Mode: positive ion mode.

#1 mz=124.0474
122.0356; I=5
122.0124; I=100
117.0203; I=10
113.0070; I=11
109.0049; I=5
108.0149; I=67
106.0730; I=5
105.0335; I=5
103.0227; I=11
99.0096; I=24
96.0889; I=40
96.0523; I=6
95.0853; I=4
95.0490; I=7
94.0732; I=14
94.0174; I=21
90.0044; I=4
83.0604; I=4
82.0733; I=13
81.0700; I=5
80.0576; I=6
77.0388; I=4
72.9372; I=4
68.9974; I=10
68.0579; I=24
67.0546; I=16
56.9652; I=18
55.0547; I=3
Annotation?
Composition C7H7O2+; not identified further. What was isolated is the M+1 isotope of that ion. Retention time: 2.9 min.

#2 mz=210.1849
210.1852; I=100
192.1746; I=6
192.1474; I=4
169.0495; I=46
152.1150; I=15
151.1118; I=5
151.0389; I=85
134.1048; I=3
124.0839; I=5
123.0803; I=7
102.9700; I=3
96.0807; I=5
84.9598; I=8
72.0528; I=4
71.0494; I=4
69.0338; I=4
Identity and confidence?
Tentative composition C13H24NO+. Another ion of the same compound would help confirm this. Some main peaks are unassigned, so the spectrum may be mixed. Retention time: 2.9 min.

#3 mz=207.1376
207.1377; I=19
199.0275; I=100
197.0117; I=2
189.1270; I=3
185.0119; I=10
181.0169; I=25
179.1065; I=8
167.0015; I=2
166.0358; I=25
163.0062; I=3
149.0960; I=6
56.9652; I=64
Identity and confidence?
Tentative composition C13H19O2+. Some main peaks are unassigned, so the spectrum may be mixed. Retention time: 2.9 min.

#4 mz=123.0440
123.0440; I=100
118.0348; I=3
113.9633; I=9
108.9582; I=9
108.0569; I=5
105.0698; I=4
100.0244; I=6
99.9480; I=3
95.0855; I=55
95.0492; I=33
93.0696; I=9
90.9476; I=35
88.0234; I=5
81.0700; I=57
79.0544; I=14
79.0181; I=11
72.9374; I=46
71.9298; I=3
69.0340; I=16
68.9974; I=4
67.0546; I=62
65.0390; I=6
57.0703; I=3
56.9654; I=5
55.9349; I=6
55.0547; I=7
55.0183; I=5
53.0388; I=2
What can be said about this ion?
Ion C7H7O2+, likely [M+H]+ of C7H6O2; structure open. Retention time: 3.0 min.

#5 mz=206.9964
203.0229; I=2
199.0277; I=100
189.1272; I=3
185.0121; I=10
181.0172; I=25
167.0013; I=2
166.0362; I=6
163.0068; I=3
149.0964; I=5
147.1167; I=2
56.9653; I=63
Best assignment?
Likely calcium adduct ion: CaC8H7O4+. (p = 0.91). Retention time: 3.0 min.

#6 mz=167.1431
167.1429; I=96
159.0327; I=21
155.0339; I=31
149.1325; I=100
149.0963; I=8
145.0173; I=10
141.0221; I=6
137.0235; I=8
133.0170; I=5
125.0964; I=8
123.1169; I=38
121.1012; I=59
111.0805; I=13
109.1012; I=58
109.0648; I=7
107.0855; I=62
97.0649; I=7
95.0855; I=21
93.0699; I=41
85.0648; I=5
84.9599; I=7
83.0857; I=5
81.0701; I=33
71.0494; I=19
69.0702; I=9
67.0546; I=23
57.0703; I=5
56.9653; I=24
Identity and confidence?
Ion C11H19O+, likely [M+H]+ of C11H18O; structure open. (p = 0.74). Retention time: 3.1 min.
Ranked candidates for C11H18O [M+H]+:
2,6,6-Trimethyl-1-cyclohexene-1-acetaldehyde, CC1=C(CC=O)C(C)(C)CCC1: 0.39
3-(2,2,3-trimethylcyclopent-3-en-1-yl)propanal, CC1=CCC(CCC=O)C1(C)C: 0.06
1-[(1R,2S)-1,2,4-trimethylcyclohex-3-en-1-yl]ethanone, CC(=O)C1(C)CCC(C)=CC1C: 0.05
2-(3,5,5-trimethylcyclohex-2-en-1-yl)acetaldehyde, CC1=CC(CC=O)CC(C)(C)C1: 0.04
CC(C)=CC1C(CC=O)C1(C)C: 0.04
other: 0.42
Peak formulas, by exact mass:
167.1429 C11H19O+ (precursor)
149.1325 C11H17+
125.0964 C8H13O+
123.1169 C9H15+
111.0805 C7H11O+
109.1012 C8H13+
109.0648 C7H9O+
107.0855 C8H11+
97.0649 C6H9O+
95.0855 C7H11+
93.0699 C7H9+
85.0648 C5H9O+
83.0857 C6H11+
81.0701 C6H9+
71.0494 C4H7O+
69.0702 C5H9+
67.0546 C5H7+
57.0703 C4H9+

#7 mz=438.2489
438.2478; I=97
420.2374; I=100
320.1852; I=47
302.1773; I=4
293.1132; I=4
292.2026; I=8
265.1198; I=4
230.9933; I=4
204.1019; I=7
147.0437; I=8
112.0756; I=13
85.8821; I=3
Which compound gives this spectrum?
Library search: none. No formula scored well. Precursor loses H2O to 420.2374. Low-mass fragments fit 112.0756 C6H10NO+. Retention time: 3.1 min.

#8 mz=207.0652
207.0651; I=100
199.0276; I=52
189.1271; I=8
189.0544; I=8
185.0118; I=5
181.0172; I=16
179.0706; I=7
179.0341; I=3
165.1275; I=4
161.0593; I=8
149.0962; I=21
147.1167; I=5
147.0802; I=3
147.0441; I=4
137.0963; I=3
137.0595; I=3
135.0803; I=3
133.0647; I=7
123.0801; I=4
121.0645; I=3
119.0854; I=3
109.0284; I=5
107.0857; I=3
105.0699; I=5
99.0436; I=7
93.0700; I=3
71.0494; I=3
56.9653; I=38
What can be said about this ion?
Tentative composition C11H11O4+. Retention time: 3.1 min.

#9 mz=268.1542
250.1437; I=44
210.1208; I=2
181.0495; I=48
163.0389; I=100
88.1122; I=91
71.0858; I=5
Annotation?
Tentative composition C14H22NO4+. (p = 0.71). Retention time: 3.2 min.
Peak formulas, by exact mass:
250.1437 C14H20NO3+
181.0495 C9H9O4+
88.1122 C5H14N+
71.0858 C5H11+

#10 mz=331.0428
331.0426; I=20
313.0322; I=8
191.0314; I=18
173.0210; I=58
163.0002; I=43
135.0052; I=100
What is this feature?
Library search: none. Formula candidates: C14H12NaO8+ 0.73. The first would be C14H12O8 as [M+Na]+. Assuming C14H12NaO8+: fragment formulas: 313.0322 C14H10NaO7+, 191.0314 C8H8NaO4+, 173.0210 C8H6NaO3+, 163.0002 C6H4NaO4+, 135.0052 C5H4NaO3+. Retention time: 3.2 min.

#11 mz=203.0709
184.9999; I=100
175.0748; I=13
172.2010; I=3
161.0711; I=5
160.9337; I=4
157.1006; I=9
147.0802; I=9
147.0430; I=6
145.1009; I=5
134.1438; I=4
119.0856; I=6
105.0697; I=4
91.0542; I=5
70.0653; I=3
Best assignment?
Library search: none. No formula scored well. Precursor loses CO to 175.0748. Retention time: 3.2 min.

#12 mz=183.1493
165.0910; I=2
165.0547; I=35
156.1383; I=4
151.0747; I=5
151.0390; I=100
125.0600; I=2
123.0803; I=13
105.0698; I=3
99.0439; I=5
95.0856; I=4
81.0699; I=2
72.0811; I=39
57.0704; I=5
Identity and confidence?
Composition C10H19N2O+; not identified further. A better scan would help confirm this. Some main peaks are unassigned, so the spectrum may be mixed. Retention time: 3.4 min.

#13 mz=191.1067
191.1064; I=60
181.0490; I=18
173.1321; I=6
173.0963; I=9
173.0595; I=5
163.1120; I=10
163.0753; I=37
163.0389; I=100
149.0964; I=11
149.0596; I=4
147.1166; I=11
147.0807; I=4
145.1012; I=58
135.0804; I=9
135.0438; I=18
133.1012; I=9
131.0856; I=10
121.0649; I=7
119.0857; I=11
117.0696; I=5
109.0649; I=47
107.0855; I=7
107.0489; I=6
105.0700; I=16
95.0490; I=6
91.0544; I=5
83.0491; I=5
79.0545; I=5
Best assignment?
Composition C12H15O2+; not identified further. (p = 1.00). Retention time: 3.4 min.
Peak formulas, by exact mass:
191.1064 C12H15O2+ (precursor)
173.0963 C12H13O+
163.1120 C11H15O+
163.0753 C10H11O2+
149.0964 C10H13O+
149.0596 C9H9O2+
147.1166 C11H15+
147.0807 C10H11O+
145.1012 C11H13+
135.0804 C9H11O+
135.0438 C8H7O2+
133.1012 C10H13+
131.0856 C10H11+
121.0649 C8H9O+
119.0857 C9H11+
117.0696 C9H9+
109.0649 C7H9O+
107.0855 C8H11+
107.0489 C7H7O+
105.0700 C8H9+
95.0490 C6H7O+
91.0544 C7H7+
83.0491 C5H7O+
79.0545 C6H7+

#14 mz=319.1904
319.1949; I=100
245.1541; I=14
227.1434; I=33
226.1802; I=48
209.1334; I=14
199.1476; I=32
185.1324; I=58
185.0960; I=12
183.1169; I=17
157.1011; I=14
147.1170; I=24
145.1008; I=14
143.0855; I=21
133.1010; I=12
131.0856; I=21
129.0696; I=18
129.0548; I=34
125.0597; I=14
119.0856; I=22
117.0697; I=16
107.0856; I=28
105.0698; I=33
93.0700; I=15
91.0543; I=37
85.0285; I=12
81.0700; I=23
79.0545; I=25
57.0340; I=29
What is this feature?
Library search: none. No formula scored well. Low-mass fragments fit 157.1011 C12H13+, 147.1170 C11H15+, 145.1008 C11H13+, 143.0855 C11H11+, 133.1010 C10H13+, 131.0856 C10H11+, 129.0696 C10H9+, 129.0548 C6H9O3+, 125.0597 C7H9O2+, 119.0856 C9H11+, 117.0697 C9H9+, 107.0856 C8H11+, 105.0698 C8H9+, 93.0700 C7H9+, 91.0543 C7H7+, 85.0285 C4H5O2+, 81.0700 C6H9+, 79.0545 C6H7+, 57.0340 C3H5O+. Retention time: 3.5 min.

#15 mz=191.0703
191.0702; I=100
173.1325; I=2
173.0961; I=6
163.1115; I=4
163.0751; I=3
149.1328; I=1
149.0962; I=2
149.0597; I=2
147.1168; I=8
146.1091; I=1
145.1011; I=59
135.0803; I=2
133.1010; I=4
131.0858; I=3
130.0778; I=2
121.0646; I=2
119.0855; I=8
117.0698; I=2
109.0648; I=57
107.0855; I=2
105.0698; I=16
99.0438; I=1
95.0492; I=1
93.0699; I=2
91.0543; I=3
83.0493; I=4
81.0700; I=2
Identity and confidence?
Tentative composition C11H11O3+. (p = 0.82). Retention time: 3.5 min.
Peak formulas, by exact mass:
191.0702 C11H11O3+ (precursor)
163.0751 C10H11O2+
119.0855 C9H11+
117.0698 C9H9+
109.0648 C7H9O+
105.0698 C8H9+
91.0543 C7H7+
83.0493 C5H7O+

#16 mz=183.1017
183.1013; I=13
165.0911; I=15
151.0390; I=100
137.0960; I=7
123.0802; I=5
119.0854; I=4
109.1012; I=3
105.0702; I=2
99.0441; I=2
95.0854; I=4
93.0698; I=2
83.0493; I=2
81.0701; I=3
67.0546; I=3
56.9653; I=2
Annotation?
Composition C10H15O3+; not identified further. Some main peaks are unassigned, so the spectrum may be mixed. Retention time: 3.6 min.

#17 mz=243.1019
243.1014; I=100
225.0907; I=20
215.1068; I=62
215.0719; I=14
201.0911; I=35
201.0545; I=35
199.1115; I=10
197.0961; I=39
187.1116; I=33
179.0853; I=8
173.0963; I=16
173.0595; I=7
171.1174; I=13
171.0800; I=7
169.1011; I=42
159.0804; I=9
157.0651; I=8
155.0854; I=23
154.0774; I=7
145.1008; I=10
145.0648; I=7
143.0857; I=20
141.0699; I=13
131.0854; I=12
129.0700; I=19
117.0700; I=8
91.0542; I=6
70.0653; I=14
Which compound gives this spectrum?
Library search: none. No formula scored well. Precursor loses CO to 215.1068, C2H2O to 201.0911, CH2O2 to 197.0961, C2H2O3 to 169.1011. Low-mass fragments fit 171.0800 C12H11O+, 169.1011 C13H13+, 155.0854 C12H11+, 145.1008 C11H13+, 143.0857 C11H11+, 141.0699 C11H9+, 131.0854 C10H11+, 129.0700 C10H9+, 117.0700 C9H9+, 91.0542 C7H7+, 70.0653 C4H8N+. Retention time: 3.7 min.

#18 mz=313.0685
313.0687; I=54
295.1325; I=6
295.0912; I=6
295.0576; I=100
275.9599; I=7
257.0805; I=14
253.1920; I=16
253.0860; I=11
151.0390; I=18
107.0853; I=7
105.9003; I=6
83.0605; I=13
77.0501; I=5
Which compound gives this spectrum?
Tentative composition C15H14NaO6+. (p = 0.65). Retention time: 3.8 min.
Peak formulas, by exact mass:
313.0687 C15H14NaO6+ (precursor)
295.0576 C15H12NaO5+
151.0390 C8H7O3+
107.0853 C8H11+

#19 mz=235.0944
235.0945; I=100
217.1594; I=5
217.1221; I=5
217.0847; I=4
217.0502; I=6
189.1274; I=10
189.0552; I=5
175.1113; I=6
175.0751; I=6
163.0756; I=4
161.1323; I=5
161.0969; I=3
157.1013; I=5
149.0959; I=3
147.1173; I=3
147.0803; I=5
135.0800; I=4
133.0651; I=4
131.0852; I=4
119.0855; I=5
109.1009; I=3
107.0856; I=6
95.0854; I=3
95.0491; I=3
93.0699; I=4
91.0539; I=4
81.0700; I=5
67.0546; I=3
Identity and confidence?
Composition C11H16NaO4+; not identified further. Another ion of the same compound would help confirm this. (p = 0.91). Retention time: 3.8 min.
Peak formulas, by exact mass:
235.0945 C11H16NaO4+ (precursor)
175.0751 C11H11O2+
163.0756 C10H11O2+
161.0969 C11H13O+
149.0959 C10H13O+
147.0803 C10H11O+
135.0800 C9H11O+
133.0651 C9H9O+
131.0852 C10H11+
119.0855 C9H11+
109.1009 C8H13+
107.0856 C8H11+
95.0854 C7H11+
95.0491 C6H7O+
93.0699 C7H9+
91.0539 C7H7+
81.0700 C6H9+
67.0546 C5H7+

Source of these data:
Source given for the study: environmental samples
Acquired on: Q Exactive
Study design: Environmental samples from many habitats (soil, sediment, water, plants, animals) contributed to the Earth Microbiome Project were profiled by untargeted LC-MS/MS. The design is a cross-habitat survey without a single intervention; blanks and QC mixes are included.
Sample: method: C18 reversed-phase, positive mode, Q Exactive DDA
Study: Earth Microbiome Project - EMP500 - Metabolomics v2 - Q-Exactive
